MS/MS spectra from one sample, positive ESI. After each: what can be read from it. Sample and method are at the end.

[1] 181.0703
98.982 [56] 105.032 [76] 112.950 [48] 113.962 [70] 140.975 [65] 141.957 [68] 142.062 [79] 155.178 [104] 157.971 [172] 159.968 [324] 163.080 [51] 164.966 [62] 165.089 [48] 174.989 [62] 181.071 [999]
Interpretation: Composition C7H9N4O2+; not identified further. A better scan would help confirm this. Eluted at 1.5 min.

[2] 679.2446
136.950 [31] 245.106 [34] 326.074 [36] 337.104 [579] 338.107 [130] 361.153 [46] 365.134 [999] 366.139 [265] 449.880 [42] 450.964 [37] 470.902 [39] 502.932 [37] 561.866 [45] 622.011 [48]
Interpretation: No confident formula. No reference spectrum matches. Eluted at 1.9 min.

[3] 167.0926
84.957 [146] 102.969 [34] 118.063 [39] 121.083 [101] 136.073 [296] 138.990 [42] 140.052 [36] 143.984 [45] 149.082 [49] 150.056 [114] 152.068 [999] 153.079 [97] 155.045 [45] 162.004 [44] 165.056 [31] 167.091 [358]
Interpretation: Ranked ion formulas (unconfirmed): C7H11N4O+, score 0.43; C6H15O5+, score 0.23. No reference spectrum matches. Eluted at 2.6 min.

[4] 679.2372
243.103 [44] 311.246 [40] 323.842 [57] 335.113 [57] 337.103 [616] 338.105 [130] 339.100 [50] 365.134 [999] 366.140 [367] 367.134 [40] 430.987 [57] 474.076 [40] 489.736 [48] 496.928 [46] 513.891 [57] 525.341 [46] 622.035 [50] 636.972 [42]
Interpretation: Ranked ion formulas (unconfirmed): C36H39O13+, score 0.28. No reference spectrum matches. Eluted at 1.9 min.

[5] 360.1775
105.030 [133] 106.035 [56] 147.957 [44] 150.056 [51] 163.075 [999] [C10H11O2+ (C10H15NO3 lost)] 164.078 [156] 176.127 [61] [C8H18NO3+ (C12H8O2 lost)] 232.075 [109] 237.028 [42] 250.085 [61] 259.918 [54] 288.018 [54] 289.092 [44] 293.991 [47] 321.936 [51] 348.010 [82]
Interpretation: Tentative composition C20H26NO5+. Another ion of the same compound would help confirm this. Eluted at 1.9 min.

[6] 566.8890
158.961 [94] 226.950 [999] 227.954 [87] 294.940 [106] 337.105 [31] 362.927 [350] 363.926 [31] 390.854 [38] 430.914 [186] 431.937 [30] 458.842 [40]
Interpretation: Likely inorganic or metal-containing ion. Eluted at 0.2 min.

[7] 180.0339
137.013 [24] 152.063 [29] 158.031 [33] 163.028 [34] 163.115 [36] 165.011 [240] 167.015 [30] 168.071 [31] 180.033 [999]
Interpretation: No confident formula. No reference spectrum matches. Eluted at 2.6 min.

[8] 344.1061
105.030 [16] [C2H5N2O3+] 149.068 [22] 163.075 [158] [C10H11O2+ (C7H7N3OS lost)] 164.072 [17] 166.085 [29] [C9H12NO2+ (C8H6N2OS lost)] 196.048 [15] [C11H6N3O+ (C6H12O2S lost)] 198.055 [35] [C12H8NO2+ (C5H10N2OS lost)] 268.118 [20] 272.117 [20] 278.092 [16] 285.122 [17] [C16H17N2O3+ (CHNS lost)] 296.104 [53] 311.069 [19] 311.134 [31] 313.136 [19] 314.061 [14] [C15H12N3O3S+ (C2H6 lost)] 329.084 [32] 344.107 [999] [precursor]
Interpretation: Tentatively 5-hydroxyomeprazole, COc1ccc2nc([S+]([O-])Cc3ncc(CO)c(OC)c3C)[nH]c2c1 (C17H19N3O4S, [M+H-H2O]+). A better scan would help confirm this. Eluted at 2.6 min.
Ranked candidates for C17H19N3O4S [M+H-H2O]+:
  5-hydroxyomeprazole, COc1ccc2nc([S+]([O-])Cc3ncc(CO)c(OC)c3C)[nH]c2c1, p=0.54
  COc1ccc2nc([S+]([O-])Cc3c(C)c(OC)c(C)c[n+]3[O-])[nH]c2c1, p=0.03
  something else, p=0.43

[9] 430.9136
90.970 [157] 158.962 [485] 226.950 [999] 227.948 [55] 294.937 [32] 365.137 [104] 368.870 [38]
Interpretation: Probably not a sample metabolite as such: salt cluster ion, C6O6F9Na4+. A better scan would help confirm this. Eluted at 0.2 min.

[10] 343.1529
105.030 [247] 163.074 [999] [C10H11O2+ (C10H12O3 lost)] 164.078 [328] 192.998 [69] 228.980 [60] 243.208 [75] 249.049 [57] 249.942 [63] 250.995 [54] 252.023 [75] 268.958 [114] 269.023 [63] 285.076 [84] [C16H13O5+ (C4H10 lost)] 285.105 [51] 292.023 [48] 302.041 [60] 341.267 [54] 341.312 [129]
Interpretation: Likely Di(propylene glycol) dibenzoate, CC(COCC(C)OC(=O)c1ccccc1)OC(=O)c1ccccc1 or a close isomer (C20H22O5, [M+H]+). A better scan would help confirm this. Eluted at 0.2 min.
Ranked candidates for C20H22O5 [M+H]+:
  Di(propylene glycol) dibenzoate, CC(COCC(C)OC(=O)c1ccccc1)OC(=O)c1ccccc1, p=0.42
  3-(3-benzoyloxypropoxy)propyl benzoate, O=C(OCCCOCCCOC(=O)c1ccccc1)c1ccccc1, p=0.05
  2-(2-benzoyloxypropoxy)propyl benzoate, CC(COC(=O)c1ccccc1)OCC(C)OC(=O)c1ccccc1, p=0.04
  something else, p=0.49

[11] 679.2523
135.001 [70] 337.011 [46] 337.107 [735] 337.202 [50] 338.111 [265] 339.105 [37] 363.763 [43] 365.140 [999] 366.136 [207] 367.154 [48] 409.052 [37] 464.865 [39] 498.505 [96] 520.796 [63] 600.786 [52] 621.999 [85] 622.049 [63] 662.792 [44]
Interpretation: Ranked ion formulas (unconfirmed): C40H39O10+, score 0.20. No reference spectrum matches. Eluted at 0.3 min.

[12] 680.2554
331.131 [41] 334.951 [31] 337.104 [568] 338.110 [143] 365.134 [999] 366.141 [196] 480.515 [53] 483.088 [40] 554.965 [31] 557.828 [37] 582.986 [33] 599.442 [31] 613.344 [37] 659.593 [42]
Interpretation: Ranked ion formulas (unconfirmed): C32H42NO15+, score 0.16. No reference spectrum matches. Eluted at 2.5 min.

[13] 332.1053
149.057 [999] 150.061 [124] 166.037 [37] 180.033 [64] 314.095 [130] [C16H16N3O2S+ (H2O lost)] 315.098 [45] 332.108 [123] [precursor]
Interpretation: Ion C16H18N3O3S+, likely [M+H]+ of C16H17N3O3S; structure open. Eluted at 2.4 min.

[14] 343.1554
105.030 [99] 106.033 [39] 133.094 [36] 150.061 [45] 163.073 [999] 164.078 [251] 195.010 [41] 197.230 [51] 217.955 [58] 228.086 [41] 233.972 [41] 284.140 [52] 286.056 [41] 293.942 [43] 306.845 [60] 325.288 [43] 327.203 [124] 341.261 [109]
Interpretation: Tentative composition C20H23O5+. A better scan would help confirm this. Some main peaks are unassigned, so the spectrum may be mixed. Eluted at 2.3 min.

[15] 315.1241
105.030 [112] 149.058 [999] [C9H9O2+ (*CCOC(=O)c1ccccc1)] 150.061 [251]
Interpretation: [M+H]+ of C18H18O5, probably Diethylene glycol dibenzoate, O=C(OCCOCCOC(=O)c1ccccc1)c1ccccc1. Eluted at 1.1 min.
Ranked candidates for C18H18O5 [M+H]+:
  Diethylene glycol dibenzoate, O=C(OCCOCCOC(=O)c1ccccc1)c1ccccc1, p=0.89
  something else, p=0.11

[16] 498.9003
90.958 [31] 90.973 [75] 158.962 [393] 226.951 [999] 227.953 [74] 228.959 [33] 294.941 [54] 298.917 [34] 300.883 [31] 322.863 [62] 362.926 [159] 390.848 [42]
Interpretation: Likely inorganic or metal-containing ion. Eluted at 0.2 min.

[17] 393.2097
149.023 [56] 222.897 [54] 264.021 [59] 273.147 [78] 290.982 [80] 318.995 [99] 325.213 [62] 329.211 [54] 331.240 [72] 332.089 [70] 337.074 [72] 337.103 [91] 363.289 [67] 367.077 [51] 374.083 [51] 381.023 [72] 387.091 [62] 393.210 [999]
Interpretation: Tentative composition C16H34NaO9+. Another ion of the same compound would help confirm this. Eluted at 2.4 min.

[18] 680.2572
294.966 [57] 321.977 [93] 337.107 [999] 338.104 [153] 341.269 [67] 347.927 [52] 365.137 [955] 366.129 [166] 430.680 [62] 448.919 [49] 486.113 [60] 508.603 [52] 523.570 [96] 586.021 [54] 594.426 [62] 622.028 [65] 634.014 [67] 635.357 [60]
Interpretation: Ranked ion formulas (unconfirmed): C32H42NO15+, score 0.12. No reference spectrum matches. Eluted at 0.6 min.

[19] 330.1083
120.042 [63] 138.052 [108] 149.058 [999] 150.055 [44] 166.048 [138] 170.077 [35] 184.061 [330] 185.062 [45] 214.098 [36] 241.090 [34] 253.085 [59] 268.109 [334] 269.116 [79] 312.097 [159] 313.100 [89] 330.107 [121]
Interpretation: Neutral losses: H2O to 312.097. Ranked ion formulas (unconfirmed): C16H16N3O5+, score 0.84. If right, neutral C16H15N3O5, [M+H]+. If C16H16N3O5+: main product ions: 312.097 C16H14N3O4+, 268.109 C15H14N3O2+, 184.061 C8H10NO4+, 166.048 C8H8NO3+, 150.055 C8H8NO2+. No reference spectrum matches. Eluted at 2.1 min.

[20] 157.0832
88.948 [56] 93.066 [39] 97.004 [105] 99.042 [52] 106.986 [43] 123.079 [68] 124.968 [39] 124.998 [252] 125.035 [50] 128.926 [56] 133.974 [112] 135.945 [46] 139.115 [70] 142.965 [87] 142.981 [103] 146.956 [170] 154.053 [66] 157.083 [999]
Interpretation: Composition C6H14NaO3+; not identified further. Another ion of the same compound would help confirm this. Eluted at 1.3 min.

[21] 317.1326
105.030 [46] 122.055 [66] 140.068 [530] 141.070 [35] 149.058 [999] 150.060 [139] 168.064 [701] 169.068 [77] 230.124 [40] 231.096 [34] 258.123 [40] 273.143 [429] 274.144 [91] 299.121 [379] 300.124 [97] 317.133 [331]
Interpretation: Neutral losses: H2O to 299.121, CO2 to 273.143. No confident formula. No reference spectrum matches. Eluted at 2.4 min.

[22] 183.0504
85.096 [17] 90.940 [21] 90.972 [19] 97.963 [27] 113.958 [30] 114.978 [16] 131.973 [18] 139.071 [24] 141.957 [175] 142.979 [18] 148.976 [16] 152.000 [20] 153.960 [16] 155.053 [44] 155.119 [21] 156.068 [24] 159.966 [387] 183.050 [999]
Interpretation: Likely inorganic or metal-containing ion. Eluted at 0.6 min.

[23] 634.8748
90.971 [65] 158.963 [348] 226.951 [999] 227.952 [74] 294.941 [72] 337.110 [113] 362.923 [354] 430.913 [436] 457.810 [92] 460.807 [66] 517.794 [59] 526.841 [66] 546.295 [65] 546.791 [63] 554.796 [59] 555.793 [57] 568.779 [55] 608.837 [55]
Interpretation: Likely inorganic or metal-containing ion. A better scan would help confirm this. Eluted at 0.2 min.

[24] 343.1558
105.029 [98] 109.098 [43] 146.993 [46] 161.950 [53] 163.034 [81] 163.073 [999] [C10H11O2+ (C10H12O3 lost)] 164.077 [177] 179.025 [48] 203.055 [67] 235.027 [67] 241.075 [69] 252.025 [55] 281.245 [57] 295.189 [50] 307.382 [69] 309.235 [43] 317.018 [55] 341.193 [48]
Interpretation: Tentatively Di(propylene glycol) dibenzoate, CC(COCC(C)OC(=O)c1ccccc1)OC(=O)c1ccccc1 (C20H22O5, [M+H]+). A better scan would help confirm this. Eluted at 0.9 min.
Ranked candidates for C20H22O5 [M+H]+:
  Di(propylene glycol) dibenzoate, CC(COCC(C)OC(=O)c1ccccc1)OC(=O)c1ccccc1, p=0.57
  2-(2-benzoyloxypropoxy)propyl benzoate, CC(COC(=O)c1ccccc1)OCC(C)OC(=O)c1ccccc1, p=0.10
  3-(3-benzoyloxypropoxy)propyl benzoate, O=C(OCCCOCCCOC(=O)c1ccccc1)c1ccccc1, p=0.09
  2-(1-benzoyloxypropan-2-yloxy)propyl benzoate, CC(COC(=O)c1ccccc1)OC(C)COC(=O)c1ccccc1, p=0.08
  something else, p=0.16

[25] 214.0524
125.992 [35] 127.015 [33] 131.000 [42] 131.051 [27] [C6H11OS+ (C3HNO2 lost)] 162.005 [46] 166.086 [86] [C9H12NO2+ (OS lost)] 182.019 [42] 183.065 [32] 186.965 [33] 189.968 [50] 195.091 [39] 195.997 [33] 196.041 [416] [C9H10NO2S+ (H2O lost)] 196.119 [29] 197.048 [262] 198.045 [78] 199.048 [46] 214.052 [999] [precursor]
Interpretation: Tentative composition C9H12NO3S+. A better scan would help confirm this. Eluted at 2.6 min.

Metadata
Species: Homo sapiens
Instrument: maXis
Sample metadata: run type: standard
Data set: DrugMetabolism
